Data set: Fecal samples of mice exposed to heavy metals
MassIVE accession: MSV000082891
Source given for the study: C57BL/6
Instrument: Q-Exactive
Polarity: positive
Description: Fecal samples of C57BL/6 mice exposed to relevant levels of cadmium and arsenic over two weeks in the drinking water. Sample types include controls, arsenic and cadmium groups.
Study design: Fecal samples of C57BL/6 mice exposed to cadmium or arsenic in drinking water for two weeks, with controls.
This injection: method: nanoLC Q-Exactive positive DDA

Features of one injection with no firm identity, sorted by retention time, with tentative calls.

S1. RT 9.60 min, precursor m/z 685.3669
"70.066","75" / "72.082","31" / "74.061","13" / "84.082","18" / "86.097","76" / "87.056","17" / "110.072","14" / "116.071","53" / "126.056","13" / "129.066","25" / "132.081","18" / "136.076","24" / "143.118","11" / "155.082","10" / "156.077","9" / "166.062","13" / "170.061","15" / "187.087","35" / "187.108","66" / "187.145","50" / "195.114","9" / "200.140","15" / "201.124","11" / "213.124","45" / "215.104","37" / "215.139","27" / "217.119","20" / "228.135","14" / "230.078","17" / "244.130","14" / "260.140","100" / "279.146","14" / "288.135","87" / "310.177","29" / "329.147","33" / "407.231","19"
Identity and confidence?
By mass alone: 116.071 C5H10NO2+, 86.097 C5H12N+, 70.066 C4H8N+. Often a marker: 86.097 (leucine or isoleucine immonium), 70.066 (proline immonium); isomers are possible.

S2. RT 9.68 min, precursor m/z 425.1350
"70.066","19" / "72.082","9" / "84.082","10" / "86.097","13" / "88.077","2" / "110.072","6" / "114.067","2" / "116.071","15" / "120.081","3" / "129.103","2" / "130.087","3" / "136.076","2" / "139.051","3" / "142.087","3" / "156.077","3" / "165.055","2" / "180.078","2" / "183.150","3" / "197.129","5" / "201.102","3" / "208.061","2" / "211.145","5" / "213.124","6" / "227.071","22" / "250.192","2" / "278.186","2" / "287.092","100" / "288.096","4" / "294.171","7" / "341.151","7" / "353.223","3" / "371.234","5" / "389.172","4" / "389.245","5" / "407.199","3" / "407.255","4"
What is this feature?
Candidate ion formulas, none certain: C22H21N2O7+ 0.64. The first would be C22H20N2O7 as [M+H]+. If C22H21N2O7+: assigned ions: 287.092 C16H15O5+, 227.071 C14H11O3+, 70.066 C4H8N+.

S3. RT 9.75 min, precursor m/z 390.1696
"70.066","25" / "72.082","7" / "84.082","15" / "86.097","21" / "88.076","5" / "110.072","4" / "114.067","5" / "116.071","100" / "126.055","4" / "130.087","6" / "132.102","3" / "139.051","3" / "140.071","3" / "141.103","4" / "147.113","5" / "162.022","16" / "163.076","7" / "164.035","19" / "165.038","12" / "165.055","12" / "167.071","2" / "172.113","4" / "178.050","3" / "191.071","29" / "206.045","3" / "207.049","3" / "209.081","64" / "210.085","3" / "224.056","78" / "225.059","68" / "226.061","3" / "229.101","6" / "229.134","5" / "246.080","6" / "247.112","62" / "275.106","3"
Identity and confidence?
Main product ions: 247.112 C10H19N2O3S+, 225.059 C11H13O3S+, 224.056 C10H10NO5+, 209.081 C11H13O4+, 191.071 C11H11O3+, 116.071 C5H10NO2+. C16H28N3O6S+; most likely C16H27N3O6S as [M+H]+. No structure assigned. Likely class: Carboxylic acids and derivatives. Confidence 0.78.

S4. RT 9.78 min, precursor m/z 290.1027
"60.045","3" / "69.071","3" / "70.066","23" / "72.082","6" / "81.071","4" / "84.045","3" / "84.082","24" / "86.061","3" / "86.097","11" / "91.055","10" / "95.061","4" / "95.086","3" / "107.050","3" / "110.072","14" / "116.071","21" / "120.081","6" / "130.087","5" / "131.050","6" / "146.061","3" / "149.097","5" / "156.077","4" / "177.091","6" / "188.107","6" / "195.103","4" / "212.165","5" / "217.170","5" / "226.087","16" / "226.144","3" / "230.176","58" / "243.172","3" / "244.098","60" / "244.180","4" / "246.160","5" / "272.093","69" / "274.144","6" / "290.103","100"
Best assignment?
Mass differences fit H2O to 272.093, CH2O2 to 244.098, CH2O2 + H2O to 226.087. Fragment formulas: 272.093 C15H14NO4+, 244.098 C14H14NO3+. C15H16NO5+; most likely C15H15NO5 as [M+H]+. No structure assigned. Confidence 0.84.
Ranked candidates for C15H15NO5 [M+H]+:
  O=C(O)C=CC=CC(=O)NC(Cc1ccccc1)C(=O)O (in silico): 0.11
  none of these: 0.89

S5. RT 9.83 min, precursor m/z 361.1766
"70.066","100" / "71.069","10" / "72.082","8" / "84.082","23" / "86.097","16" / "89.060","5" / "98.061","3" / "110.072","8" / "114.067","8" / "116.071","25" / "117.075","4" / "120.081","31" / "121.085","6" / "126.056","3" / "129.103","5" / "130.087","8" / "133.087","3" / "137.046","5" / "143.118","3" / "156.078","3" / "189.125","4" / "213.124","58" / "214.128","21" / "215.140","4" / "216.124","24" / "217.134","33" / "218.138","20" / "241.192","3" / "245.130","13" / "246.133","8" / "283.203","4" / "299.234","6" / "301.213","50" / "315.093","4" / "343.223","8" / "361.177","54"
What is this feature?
Fragments: 217.134 C13H17N2O+, 216.124 C10H18NO4+, 213.124 C10H17N2O3+, 120.081 C8H10N+, 116.071 C5H10NO2+, 70.066 C4H8N+. C19H25N2O5+; most likely C19H24N2O5 as [M+H]+. No structure assigned. Confidence 0.76.

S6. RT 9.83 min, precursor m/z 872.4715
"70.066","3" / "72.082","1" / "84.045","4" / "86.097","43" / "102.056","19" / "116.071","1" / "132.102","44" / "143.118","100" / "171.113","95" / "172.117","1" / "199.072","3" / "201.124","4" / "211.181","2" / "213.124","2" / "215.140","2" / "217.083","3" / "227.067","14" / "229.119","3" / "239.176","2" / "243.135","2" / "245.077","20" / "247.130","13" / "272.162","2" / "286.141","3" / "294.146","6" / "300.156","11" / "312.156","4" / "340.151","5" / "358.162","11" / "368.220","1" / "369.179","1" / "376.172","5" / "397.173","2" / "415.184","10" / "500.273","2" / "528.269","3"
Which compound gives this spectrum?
By mass alone: 102.056 C4H8NO2+, 86.097 C5H12N+. Often a marker: 86.097 (leucine or isoleucine immonium); isomers are possible.

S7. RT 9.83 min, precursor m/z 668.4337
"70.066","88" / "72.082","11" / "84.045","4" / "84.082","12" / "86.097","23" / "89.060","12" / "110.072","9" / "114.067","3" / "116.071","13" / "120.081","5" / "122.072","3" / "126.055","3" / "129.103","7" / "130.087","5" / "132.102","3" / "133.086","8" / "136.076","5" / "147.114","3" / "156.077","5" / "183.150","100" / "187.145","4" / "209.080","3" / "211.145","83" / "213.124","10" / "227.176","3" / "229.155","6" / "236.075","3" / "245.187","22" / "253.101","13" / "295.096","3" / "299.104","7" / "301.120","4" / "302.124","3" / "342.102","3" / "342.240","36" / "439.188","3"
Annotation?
By mass alone: 116.071 C5H10NO2+, 86.097 C5H12N+, 70.066 C4H8N+. Often a marker: 70.066 (proline immonium); isomers are possible.

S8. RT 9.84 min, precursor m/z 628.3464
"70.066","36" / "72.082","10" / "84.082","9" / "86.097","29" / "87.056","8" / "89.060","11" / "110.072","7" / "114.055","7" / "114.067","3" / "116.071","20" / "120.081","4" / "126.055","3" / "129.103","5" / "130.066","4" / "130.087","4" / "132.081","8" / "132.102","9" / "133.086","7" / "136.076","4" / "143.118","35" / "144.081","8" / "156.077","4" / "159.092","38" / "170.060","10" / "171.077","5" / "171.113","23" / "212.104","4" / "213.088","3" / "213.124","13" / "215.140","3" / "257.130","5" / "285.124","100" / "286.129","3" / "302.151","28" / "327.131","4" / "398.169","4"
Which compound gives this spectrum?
By mass alone: 159.092 C10H11N2+, 86.097 C5H12N+, 70.066 C4H8N+. Often a marker: 159.092 (tryptophan immonium), 86.097 (leucine or isoleucine immonium), 70.066 (proline immonium); isomers are possible.

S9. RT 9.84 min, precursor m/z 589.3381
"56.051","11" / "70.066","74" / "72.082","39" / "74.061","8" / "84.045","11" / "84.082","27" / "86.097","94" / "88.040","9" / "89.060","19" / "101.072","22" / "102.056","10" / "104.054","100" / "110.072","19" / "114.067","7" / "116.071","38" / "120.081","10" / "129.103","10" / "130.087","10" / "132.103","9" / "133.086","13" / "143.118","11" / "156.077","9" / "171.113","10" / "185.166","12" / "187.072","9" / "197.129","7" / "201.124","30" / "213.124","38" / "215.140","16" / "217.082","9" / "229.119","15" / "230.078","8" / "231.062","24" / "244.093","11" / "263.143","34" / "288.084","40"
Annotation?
By mass alone: 86.097 C5H12N+, 72.082 C4H10N+, 70.066 C4H8N+. Often a marker: 86.097 (leucine or isoleucine immonium), 70.066 (proline immonium); isomers are possible.

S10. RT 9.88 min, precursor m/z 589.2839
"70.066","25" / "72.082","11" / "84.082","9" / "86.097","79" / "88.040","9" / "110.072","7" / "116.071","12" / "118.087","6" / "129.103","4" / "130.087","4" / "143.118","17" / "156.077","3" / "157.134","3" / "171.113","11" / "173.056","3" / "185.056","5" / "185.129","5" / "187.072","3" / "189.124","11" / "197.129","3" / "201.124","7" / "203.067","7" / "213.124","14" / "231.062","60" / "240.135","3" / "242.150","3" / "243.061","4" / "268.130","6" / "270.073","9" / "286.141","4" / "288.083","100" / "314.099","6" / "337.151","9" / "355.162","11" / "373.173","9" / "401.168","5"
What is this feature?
C24H41N6O11+; most likely C24H40N6O11 as [M+H]+. No structure assigned. This scan alone may not settle the call. Confidence 0.80.

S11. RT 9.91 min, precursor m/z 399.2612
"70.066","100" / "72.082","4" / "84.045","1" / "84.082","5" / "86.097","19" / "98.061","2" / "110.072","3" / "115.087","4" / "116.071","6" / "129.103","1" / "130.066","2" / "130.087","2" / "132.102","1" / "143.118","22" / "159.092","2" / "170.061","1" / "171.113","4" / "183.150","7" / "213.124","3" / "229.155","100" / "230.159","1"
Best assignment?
Assigned ions: 229.155 C11H21N2O3+, 143.118 C7H15N2O+, 86.097 C5H12N+, 70.066 C4H8N+. [M+H]+ of C19H34N4O5; a weak lead is CCC(C)C(NC(=O)C1CCCN1C(=O)C(NC(=O)C(C)N)C(C)C)C(=O)O or something close to it. Confidence 0.52.
Ranked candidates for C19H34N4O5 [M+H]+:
  CCC(C)C(NC(=O)C1CCCN1C(=O)C(NC(=O)C(C)N)C(C)C)C(=O)O: 0.36
  CC(C)CC(NC(=O)C1CCCN1C(=O)C(NC(=O)C(C)N)C(C)C)C(=O)O (in silico): 0.03
  none of these: 0.61

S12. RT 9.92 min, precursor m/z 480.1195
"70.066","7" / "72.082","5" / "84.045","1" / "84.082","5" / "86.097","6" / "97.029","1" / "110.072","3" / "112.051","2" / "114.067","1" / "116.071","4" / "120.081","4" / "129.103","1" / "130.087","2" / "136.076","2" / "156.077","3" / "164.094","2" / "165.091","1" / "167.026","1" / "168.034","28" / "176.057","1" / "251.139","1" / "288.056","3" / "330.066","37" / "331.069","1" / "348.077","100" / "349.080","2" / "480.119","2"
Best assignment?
Mass differences fit C5H8O4 to 348.077. Fragment formulas: 86.097 C5H12N+, 72.082 C4H10N+, 70.066 C4H8N+. Ion formula probably C19H22N5O8S+. Confidence 0.51.

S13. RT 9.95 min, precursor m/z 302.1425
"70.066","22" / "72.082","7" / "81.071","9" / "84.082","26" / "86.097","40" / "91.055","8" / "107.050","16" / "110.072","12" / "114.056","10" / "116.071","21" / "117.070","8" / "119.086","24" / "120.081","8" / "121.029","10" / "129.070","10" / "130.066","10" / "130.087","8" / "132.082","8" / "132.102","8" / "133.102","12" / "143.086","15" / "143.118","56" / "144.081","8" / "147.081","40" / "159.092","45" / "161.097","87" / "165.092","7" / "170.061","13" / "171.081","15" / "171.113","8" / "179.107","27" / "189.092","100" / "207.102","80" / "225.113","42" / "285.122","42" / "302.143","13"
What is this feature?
Ion formula probably C14H24NO4S+. This ion alone may not settle the call. Confidence 0.71.

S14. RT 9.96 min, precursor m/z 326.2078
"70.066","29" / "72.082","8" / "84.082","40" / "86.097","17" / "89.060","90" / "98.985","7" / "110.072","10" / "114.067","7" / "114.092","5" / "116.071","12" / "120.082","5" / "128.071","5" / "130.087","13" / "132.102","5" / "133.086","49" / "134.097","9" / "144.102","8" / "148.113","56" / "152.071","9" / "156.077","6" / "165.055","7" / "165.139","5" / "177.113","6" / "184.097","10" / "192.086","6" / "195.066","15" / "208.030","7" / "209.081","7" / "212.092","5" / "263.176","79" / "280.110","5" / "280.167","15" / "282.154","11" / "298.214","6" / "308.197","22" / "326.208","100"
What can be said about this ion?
Mass differences fit H2O to 308.197, C2H6O to 280.167. C16H28N3O4+; most likely C16H27N3O4 as [M+H]+. No structure assigned. This scan alone may not settle the call. Confidence 0.82.
Ranked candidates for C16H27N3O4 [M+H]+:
  Pro-Ile-Pro, CCC(C)C(NC(=O)C1CCCN1)C(=O)N1CCCC1C(=O)O: 0.13
  Ile-Pro-Pro, CCC(C)C(N)C(=O)N1CCCC1C(=O)N1CCCC1C(=O)O: 0.07
  none of these: 0.80

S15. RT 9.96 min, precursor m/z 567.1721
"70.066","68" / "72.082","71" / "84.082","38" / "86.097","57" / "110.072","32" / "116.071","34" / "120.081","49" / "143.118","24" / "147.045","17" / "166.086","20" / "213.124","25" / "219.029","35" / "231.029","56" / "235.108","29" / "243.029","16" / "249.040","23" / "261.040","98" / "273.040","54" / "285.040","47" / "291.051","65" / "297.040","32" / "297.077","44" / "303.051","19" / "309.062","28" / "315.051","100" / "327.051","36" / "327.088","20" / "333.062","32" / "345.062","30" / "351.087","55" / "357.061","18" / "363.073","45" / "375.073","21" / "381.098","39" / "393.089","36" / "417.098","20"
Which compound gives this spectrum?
By mass alone: 86.097 C5H12N+, 72.082 C4H10N+, 70.066 C4H8N+. Often a marker: 86.097 (leucine or isoleucine immonium), 70.066 (proline immonium); isomers are possible.

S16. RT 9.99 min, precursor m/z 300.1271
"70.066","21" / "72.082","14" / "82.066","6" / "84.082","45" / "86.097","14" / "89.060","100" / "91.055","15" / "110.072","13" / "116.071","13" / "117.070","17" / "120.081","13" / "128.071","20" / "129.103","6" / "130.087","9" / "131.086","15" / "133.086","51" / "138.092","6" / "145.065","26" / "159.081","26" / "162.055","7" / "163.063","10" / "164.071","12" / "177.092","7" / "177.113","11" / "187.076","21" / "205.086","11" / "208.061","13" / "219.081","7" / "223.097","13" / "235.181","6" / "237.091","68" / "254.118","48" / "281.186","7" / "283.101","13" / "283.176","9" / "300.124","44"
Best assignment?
Mass differences fit NH3 to 283.101. Fragment formulas: 159.081 C11H11O+, 145.065 C10H9O+, 84.082 C5H10N+. Ion formula probably C14H22NO4S+. Confidence 0.78.
